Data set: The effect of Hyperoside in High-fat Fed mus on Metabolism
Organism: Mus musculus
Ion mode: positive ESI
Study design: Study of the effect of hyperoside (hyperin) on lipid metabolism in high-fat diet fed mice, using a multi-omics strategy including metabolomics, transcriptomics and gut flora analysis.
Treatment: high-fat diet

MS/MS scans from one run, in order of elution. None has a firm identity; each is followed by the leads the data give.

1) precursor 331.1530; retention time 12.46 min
71.0862 279 C5H11+
81.0703 508 C6H9+
85.1015 431 C6H13+
95.0858 723 C7H11+
99.0807 523 C6H11O+
105.0701 285 C8H9+
107.0492 423 C7H7O+
109.1012 283 C8H13+
113.0962 666 C7H13O+
119.0491 297 C8H7O+
119.0856 289 C9H11+
121.1012 706 C9H13+
133.0647 816 C9H9O+ (loss of C10H14O4)
139.1115 679 C9H15O+ (loss of C10H8O4)
147.0801 445 C10H11O+ (loss of C9H12O4)
147.1166 357 C11H15+ (loss of C8H8O5)
163.0752 279 C10H11O2+ (loss of C9H12O3)
203.1065 368 C13H15O2+ (loss of C6H8O3)
203.1274 345
277.2157 873
285.1841 408
295.2253 999
Best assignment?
Tentative composition C19H23O5+. Confidence 0.57.

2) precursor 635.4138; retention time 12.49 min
95.0858 380 C7H11+
107.0856 144 C8H11+
109.1012 384 C8H13+
121.1011 219 C9H13+
133.1010 165 C10H13+
135.1167 225 C10H15+
141.0180 999 C6H5O4+
147.1167 158 C11H15+
149.1323 232 C11H17+
159.0286 144 C6H7O5+
161.1323 236 C12H17+
163.1478 264 C12H19+
175.1478 224 C13H19+
177.1636 246 C13H21+
189.1636 244 C14H21+
201.1634 223 C15H21+
203.1791 533 C15H23+
215.1790 254 C16H23+
217.1948 224 C16H25+
229.1943 203 C17H25+
247.2053 209 C17H27O+
423.3611 415 C30H47O+
Which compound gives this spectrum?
C36H59O9+; most likely C36H58O9 as [M+H]+. No structure assigned. Confidence 0.89.

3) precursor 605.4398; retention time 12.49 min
71.0497 530 C4H7O+
85.0288 999 C4H5O2+
95.0858 286 C7H11+
109.1014 265 C8H13+
121.1012 132 C9H13+
129.0546 343 C6H9O3+
135.1167 184 C10H15+
149.1322 168 C11H17+
161.1323 139 C12H17+
163.1478 233 C12H19+
175.1477 170 C13H19+
177.1635 198 C13H21+
189.1637 169 C14H21+
201.1640 146 C15H21+
203.1793 388 C15H23+
215.1790 198 C16H23+
217.1947 223 C16H25+
219.1738 157 C15H23O+
221.1899 141 C15H25O+
247.2051 175 C17H27O+
423.3611 406 C30H47O+ (loss of C6H14O6)
441.3712 179 C30H49O2+ (loss of C6H12O5)
Annotation?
C36H61O7+; most likely C36H60O7 as [M+H]+. No structure assigned. Confidence 0.71.
